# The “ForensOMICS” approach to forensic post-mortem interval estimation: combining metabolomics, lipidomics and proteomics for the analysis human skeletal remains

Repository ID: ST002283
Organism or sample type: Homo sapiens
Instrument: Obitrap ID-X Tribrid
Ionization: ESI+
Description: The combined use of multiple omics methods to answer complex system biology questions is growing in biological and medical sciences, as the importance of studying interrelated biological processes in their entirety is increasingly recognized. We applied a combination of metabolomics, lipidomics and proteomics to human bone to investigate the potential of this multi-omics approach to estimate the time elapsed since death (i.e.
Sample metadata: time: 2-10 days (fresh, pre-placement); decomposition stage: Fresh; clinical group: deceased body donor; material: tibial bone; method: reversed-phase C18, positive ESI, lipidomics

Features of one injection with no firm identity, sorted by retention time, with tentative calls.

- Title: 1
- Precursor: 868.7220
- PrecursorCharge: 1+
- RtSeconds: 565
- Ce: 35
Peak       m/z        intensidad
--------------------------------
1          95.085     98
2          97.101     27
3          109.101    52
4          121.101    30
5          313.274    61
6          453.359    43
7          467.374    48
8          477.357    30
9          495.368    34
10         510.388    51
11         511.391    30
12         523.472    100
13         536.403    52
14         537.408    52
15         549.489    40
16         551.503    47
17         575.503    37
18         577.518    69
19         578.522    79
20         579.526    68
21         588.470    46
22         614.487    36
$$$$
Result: Low-mass fragments fit 121.101 C9H13+, 109.101 C8H13+, 97.101 C7H13+, 95.085 C7H11+.

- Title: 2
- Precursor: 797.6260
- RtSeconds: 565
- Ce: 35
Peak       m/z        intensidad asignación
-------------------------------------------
1          89.059     2
2          95.085     3          C7H11+
3          97.101     2          C7H13+
4          107.085    2          C8H11+
5          109.101    2          C8H13+
6          133.086    3
7          189.112    2          C9H17O4+
8          221.115    4          C11H18NaO3+
9          227.128    5          C12H19O4+
10         228.131    3
11         497.384    3          C29H53O6+
12         498.381    13
13         509.384    3          C30H53O6+
14         510.387    4
15         515.371    7
16         523.400    2          C31H55O6+
17         524.396    15
18         541.387    4          C32H54NaO5+
19         577.519    10         C37H69O4+
20         592.537    6
21         762.631    6
22         797.626    100        C48H86NaO7+ (precursor)
$$$$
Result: Tentative composition C48H86NaO7+. The spectrum may be mixed.

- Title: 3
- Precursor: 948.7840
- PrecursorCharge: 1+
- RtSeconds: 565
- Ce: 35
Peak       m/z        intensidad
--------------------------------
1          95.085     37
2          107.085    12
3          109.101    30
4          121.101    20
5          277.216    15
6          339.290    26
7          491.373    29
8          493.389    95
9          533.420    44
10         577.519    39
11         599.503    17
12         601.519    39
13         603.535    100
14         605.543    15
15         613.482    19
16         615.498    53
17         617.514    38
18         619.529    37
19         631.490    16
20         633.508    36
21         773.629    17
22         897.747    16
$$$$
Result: Low-mass fragments fit 121.101 C9H13+, 109.101 C8H13+, 107.085 C8H11+, 95.085 C7H11+. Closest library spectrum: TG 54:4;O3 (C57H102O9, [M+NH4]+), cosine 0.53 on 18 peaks; too weak to name it.

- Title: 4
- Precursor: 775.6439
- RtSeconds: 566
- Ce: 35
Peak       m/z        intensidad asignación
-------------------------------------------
1          85.028     7          C4H5O2+
2          87.044     10         C4H7O2+
3          89.059     30
4          95.085     13         C7H11+
5          97.101     7          C7H13+
6          109.101    9          C8H13+
7          133.086    31
8          135.116    9          C10H15+
9          153.127    8          C10H17O+
10         177.112    19
11         181.122    6          C11H17O2+
12         221.138    9
13         231.283    4
14         239.235    6
15         347.224    5
16         371.871    5
17         455.763    5
18         493.389    46         C30H53O5+
19         519.405    100        C32H55O5+
20         577.518    32         C37H69O4+
21         662.584    5
22         747.653    7
$$$$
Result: Tentative composition C48H87O7+. The spectrum may be mixed.

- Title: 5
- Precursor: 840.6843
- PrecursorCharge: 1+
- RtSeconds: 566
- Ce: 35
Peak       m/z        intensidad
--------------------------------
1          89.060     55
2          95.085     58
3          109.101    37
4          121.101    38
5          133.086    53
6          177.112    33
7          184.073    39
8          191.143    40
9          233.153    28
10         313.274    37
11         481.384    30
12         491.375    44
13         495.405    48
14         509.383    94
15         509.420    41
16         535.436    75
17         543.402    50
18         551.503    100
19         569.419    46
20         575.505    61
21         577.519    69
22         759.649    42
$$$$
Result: Low-mass fragments fit 121.101 C9H13+, 109.101 C8H13+, 95.085 C7H11+, 89.060 C4H9O2+.

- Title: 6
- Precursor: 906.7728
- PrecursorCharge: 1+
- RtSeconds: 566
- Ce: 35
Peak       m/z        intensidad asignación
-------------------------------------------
1          93.070     7          C7H9+
2          95.085     17         C7H11+
3          107.085    7          C8H11+
4          109.101    10         C8H13+
5          121.101    10         C9H13+
6          135.116    10         C10H15+
7          147.116    7          C11H15+
8          259.205    7          C18H27O+
9          275.200    7          C18H27O2+
10         277.216    20         C18H29O2+
11         313.273    12         C19H37O3+
12         549.487    11         C35H65O4+
13         575.503    30         C37H67O4+
14         577.518    70         C37H69O4+
15         587.467    13
16         589.482    67         C37H65O5+
17         591.497    20         C37H67O5+
18         593.509    7
19         603.535    8          C39H71O4+
20         615.498    100
21         617.511    14         C39H69O5+
22         853.726    11         C55H97O6+ (2 H2O + NH3 lost)
$$$$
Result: Tentative composition C55H104NO8+. Class: Glycerolipids.

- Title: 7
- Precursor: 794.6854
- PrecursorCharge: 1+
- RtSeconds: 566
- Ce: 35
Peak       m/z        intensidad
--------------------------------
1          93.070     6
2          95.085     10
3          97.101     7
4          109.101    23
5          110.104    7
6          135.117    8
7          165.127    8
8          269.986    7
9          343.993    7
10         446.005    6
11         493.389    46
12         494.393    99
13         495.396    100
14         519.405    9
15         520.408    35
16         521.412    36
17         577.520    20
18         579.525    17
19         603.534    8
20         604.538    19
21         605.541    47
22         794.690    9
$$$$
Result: Tentative composition C48H92NO7+.

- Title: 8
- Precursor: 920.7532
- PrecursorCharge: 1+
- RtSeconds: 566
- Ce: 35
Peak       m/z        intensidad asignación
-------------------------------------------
1          93.070     13         C7H9+
2          95.085     22         C7H11+
3          109.101    16         C8H13+
4          121.101    17         C9H13+
5          135.117    12         C10H15+
6          151.112    14         C10H15O+
7          273.185    18         C18H25O2+
8          275.201    50         C18H27O2+
9          291.195    75         C18H27O3+
10         313.274    20         C19H37O3+
11         339.290    19         C21H39O3+
12         365.233    12         C21H33O5+
13         575.503    33         C37H67O4+
14         577.519    100        C37H69O4+
15         587.467    39         C37H63O5+
16         603.462    45         C37H63O6+
17         613.483    50
18         621.472    54         C37H65O7+
19         629.477    55
20         647.488    47         C39H67O7+
21         869.721    12
22         885.717    19         C55H97O8+ (H2O + NH3 lost)
$$$$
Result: C55H102NO9+; most likely C55H98O9 as [M+NH4]+. No structure assigned. Class: Glycerolipids.

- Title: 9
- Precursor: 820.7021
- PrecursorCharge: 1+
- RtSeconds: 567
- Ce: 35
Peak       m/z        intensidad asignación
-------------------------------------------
1          89.060     9
2          93.070     8          C7H9+
3          95.085     14         C7H11+
4          109.101    9          C8H13+
5          121.101    6          C9H13+
6          133.086    11
7          135.117    10         C10H15+
8          153.127    13         C10H17O+
9          265.253    7          C18H33O+
10         491.371    6          C30H51O5+
11         493.389    29         C30H53O5+
12         503.410    19         C32H55O4+
13         519.405    100        C32H55O5+
14         520.408    80
15         521.412    68
16         547.399    23
17         577.520    36         C37H69O4+
18         603.537    12         C39H71O4+
19         604.539    8
20         605.542    25
21         785.630    10
22         820.702    16         C50H94NO7+ (precursor)
$$$$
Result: C50H94NO7+; most likely C50H90O7 as [M+NH4]+. No structure assigned. Class: Glycerolipids.

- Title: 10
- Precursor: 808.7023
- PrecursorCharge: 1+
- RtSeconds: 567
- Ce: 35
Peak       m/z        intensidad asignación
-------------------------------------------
1          93.070     19         C7H9+
2          95.085     61         C7H11+
3          109.101    42         C8H13+
4          121.101    21         C9H13+
5          135.117    20         C10H15+
6          253.144    20         C14H21O4+
7          261.221    35         C18H29O+
8          467.373    44         C28H51O5+
9          491.410    28         C31H55O4+
10         493.389    31         C30H53O5+
11         493.426    69         C31H57O4+
12         495.441    37         C31H59O4+
13         509.383    39         C30H53O6+
14         517.425    68
15         519.441    44         C33H59O4+
16         521.457    58         C33H61O4+
17         535.399    28
18         545.457    51
19         573.487    100
20         577.518    27         C37H69O4+
21         755.654    21         C49H87O5+ (2 H2O + NH3 lost)
22         773.663    52         C49H89O6+ (H2O + NH3 lost)
$$$$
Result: Tentative composition C49H94NO7+. Class: Glycerolipids.

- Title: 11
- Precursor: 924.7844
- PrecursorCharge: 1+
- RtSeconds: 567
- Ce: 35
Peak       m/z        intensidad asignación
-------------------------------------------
1          95.085     54         C7H11+
2          109.101    52         C8H13+
3          123.117    20         C9H15+
4          263.237    22         C18H31O+
5          313.274    36         C19H37O3+
6          467.374    44         C28H51O5+
7          491.374    27         C30H51O5+
8          493.390    39
9          507.405    29         C31H55O5+
10         533.421    46
11         575.503    100        C37H67O4+
12         577.519    99         C37H69O4+
13         578.522    18
14         579.526    21
15         589.481    22
16         591.497    39         C37H67O5+
17         593.513    41         C37H69O5+
18         599.502    25
19         615.497    29
20         617.514    40
21         633.508    38
22         855.742    41
$$$$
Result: Tentative composition C55H106NO9+. This scan alone may not settle the call.

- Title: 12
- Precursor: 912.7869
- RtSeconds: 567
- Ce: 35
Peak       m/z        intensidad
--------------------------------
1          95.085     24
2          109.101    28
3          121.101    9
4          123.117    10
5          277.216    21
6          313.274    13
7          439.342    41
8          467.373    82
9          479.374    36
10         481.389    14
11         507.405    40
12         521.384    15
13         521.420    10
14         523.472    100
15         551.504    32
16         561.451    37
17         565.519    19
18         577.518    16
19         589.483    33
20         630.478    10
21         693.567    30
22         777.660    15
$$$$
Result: Low-mass fragments fit 123.117 C9H15+, 121.101 C9H13+, 109.101 C8H13+, 95.085 C7H11+.

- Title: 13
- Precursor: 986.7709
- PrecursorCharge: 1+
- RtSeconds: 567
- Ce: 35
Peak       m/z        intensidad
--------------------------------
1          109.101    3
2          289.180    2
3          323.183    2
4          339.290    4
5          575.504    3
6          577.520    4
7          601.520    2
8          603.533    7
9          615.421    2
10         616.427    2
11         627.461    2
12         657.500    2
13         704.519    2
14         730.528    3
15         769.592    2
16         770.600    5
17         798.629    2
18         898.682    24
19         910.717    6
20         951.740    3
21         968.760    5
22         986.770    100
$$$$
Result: Losses from the precursor: H2O to 968.760. Low-mass fragments fit 109.101 C8H13+.

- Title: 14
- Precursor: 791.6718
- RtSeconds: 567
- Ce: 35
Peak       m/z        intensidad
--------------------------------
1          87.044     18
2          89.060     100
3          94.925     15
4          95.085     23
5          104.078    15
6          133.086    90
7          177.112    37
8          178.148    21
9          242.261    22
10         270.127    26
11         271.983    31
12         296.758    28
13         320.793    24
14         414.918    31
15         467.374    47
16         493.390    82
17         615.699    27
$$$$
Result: Low-mass fragments fit 95.085 C7H11+, 89.060 C4H9O2+, 87.044 C4H7O2+. The spectrum may be mixed.

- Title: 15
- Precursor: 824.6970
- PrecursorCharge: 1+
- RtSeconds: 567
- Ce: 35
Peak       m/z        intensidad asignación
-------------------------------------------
1          93.070     18         C7H9+
2          95.085     39         C7H11+
3          107.085    13         C8H11+
4          109.101    29         C8H13+
5          121.101    15         C9H13+
6          135.116    18         C10H15+
7          261.221    24         C18H29O+
8          277.216    24         C18H29O2+
9          495.441    100        C31H59O4+
10         507.404    15         C31H55O5+
11         517.425    49
12         519.441    16         C33H59O4+
13         521.457    27         C33H61O4+
14         525.413    14         C31H57O6+
15         533.420    40
16         535.436    12         C33H59O5+
17         545.457    17
18         549.487    46         C35H65O4+
19         561.451    20
20         573.487    20
21         577.518    14         C37H69O4+
22         589.482    32
$$$$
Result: Tentative composition C49H94NO8+.

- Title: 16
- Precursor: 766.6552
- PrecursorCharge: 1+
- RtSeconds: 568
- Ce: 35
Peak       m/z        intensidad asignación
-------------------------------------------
1          85.101     3
2          93.070     2
3          95.085     13         C7H11+
4          97.101     5          C7H13+
5          109.101    37         C8H13+
6          119.085    2
7          121.101    4          C9H13+
8          123.117    2
9          135.117    4          C10H15+
10         137.132    2
11         149.132    2
12         155.107    6          C9H15O2+
13         173.117    10         C9H17O3+
14         229.143    2
15         239.237    4
16         247.242    2
17         265.252    6          C18H33O+
18         313.274    2
19         467.374    100        C28H51O5+
20         493.389    91         C30H53O5+
21         495.404    2
22         577.519    62         C37H69O4+
$$$$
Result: Tentative composition C46H88NO7+.

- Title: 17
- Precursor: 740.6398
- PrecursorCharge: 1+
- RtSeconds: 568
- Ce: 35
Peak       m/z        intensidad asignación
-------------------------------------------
1          83.085     2
2          85.101     1
3          95.085     5          C7H11+
4          97.101     1
5          109.101    13         C8H13+
6          123.117    2
7          155.106    3
8          173.117    4
9          239.237    3
10         439.342    3
11         467.373    100        C28H51O5+
12         495.404    3
13         551.503    37         C35H67O4+
$$$$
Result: Tentative composition C44H86NO7+.

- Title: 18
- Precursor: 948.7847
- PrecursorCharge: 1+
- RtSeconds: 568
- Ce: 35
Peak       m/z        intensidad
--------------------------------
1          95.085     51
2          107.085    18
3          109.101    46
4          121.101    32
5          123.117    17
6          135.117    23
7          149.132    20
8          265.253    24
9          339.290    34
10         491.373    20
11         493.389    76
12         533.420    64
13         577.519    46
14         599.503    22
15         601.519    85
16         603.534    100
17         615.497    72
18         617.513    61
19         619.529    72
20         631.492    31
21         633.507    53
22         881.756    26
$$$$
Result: Low-mass fragments fit 149.132 C11H17+, 135.117 C10H15+, 123.117 C9H15+, 121.101 C9H13+, 109.101 C8H13+, 107.085 C8H11+, 95.085 C7H11+.

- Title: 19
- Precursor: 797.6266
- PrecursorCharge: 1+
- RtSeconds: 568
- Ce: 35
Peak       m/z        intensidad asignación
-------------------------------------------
1          89.060     1
2          95.085     1          C7H11+
3          97.101     1          C7H13+
4          109.101    1          C8H13+
5          133.086    1
6          135.117    1          C10H15+
7          195.099    2          C9H16NaO3+
8          221.114    2          C11H18NaO3+
9          227.128    2          C12H19O4+
10         493.389    1          C30H53O5+
11         497.386    1
12         498.381    3
13         509.383    1
14         510.387    2
15         515.371    8
16         524.396    3
17         541.387    2          C32H54NaO5+
18         577.519    3          C37H69O4+
19         592.539    2
20         603.533    2
21         762.631    2
22         797.626    100        C48H86NaO7+ (precursor)
$$$$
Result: Tentative composition C48H86NaO7+.

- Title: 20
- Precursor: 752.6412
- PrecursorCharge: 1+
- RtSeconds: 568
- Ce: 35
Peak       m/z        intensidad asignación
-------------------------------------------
1          89.060     2
2          95.085     26         C7H11+
3          97.101     3
4          109.101    5          C8H13+
5          121.101    5          C9H13+
6          133.086    3
7          135.117    4          C10H15+
8          141.091    2
9          159.101    5          C8H15O3+
10         227.200    7          C14H27O2+
11         239.236    3
12         265.252    5          C18H33O+
13         339.289    3
14         451.342    5          C27H47O5+
15         453.358    58         C27H49O5+
16         453.395    2
17         465.358    6          C28H49O5+
18         479.374    100        C29H51O5+
19         481.390    4
20         551.503    3
21         577.519    60         C37H69O4+
22         591.535    7          C38H71O4+
$$$$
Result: Tentative composition C45H86NO7+.

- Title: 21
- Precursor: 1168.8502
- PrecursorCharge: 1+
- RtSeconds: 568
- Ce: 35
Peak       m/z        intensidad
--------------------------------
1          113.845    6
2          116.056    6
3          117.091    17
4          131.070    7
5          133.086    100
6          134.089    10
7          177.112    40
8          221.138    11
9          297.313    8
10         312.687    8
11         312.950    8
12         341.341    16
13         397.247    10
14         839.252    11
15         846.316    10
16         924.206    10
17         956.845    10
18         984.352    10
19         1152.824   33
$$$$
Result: Low-mass fragments fit 117.091 C6H13O2+.

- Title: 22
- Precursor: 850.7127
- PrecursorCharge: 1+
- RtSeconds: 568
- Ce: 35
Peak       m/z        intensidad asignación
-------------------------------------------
1          93.070     6          C7H9+
2          95.085     14         C7H11+
3          107.085    4          C8H11+
4          109.101    19         C8H13+
5          121.101    7          C9H13+
6          135.117    5          C10H15+
7          259.206    4          C18H27O+
8          277.216    16         C18H29O2+
9          294.214    4
10         467.374    4
11         479.373    6          C29H51O5+
12         493.389    100        C30H53O5+
13         521.456    8          C33H61O4+
14         522.461    7
15         523.471    39         C33H63O4+
16         533.421    4          C33H57O5+
17         549.485    5          C35H65O4+
18         561.451    28         C35H61O5+
19         579.458    5
20         589.482    18         C37H65O5+
21         603.535    23         C39H71O4+
22         617.509    5
$$$$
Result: Tentative composition C51H96NO8+.
